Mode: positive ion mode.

Spectrum(spectrum=1, parentMz=774.5427, charge="1+", peak_mz=np.array([390.276, 385.282, 756.592, 184.066, 633.617, 508.285, 185.063, 650.651]), relInt=np.array([100.0, 32.7, 12.7, 7.8, 4.1, 1.9, 1.7, 1.2]), ann=["C20H41NO4P+", "", "", "", "", "", "", ""])
Call: Ion formula probably C45H77NO7P+. Retention 1195 s.

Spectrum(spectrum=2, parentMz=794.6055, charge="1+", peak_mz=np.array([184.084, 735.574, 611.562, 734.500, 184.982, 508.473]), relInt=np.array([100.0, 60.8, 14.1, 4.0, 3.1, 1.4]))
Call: Ion formula probably C46H85NO7P+. This scan alone may not settle the call. Much of the strong signal is not assigned to this ion. Retention 1205 s.

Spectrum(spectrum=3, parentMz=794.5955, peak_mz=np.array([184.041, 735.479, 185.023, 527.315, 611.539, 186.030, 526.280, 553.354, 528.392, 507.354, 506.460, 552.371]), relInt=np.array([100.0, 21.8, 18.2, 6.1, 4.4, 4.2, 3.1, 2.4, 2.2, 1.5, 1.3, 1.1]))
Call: Ion formula probably C46H83NO7P+. What was isolated is the M+2 isotope of that ion. Retention 1195 s.

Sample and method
Mass spectrometer: LTQ Velos ETD
Study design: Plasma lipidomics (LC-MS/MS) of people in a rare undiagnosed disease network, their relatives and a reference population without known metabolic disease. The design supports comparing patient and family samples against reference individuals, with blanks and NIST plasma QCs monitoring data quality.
Method: LC-MS/MS lipidomics positive mode
Run type: pooled QC
Dataset: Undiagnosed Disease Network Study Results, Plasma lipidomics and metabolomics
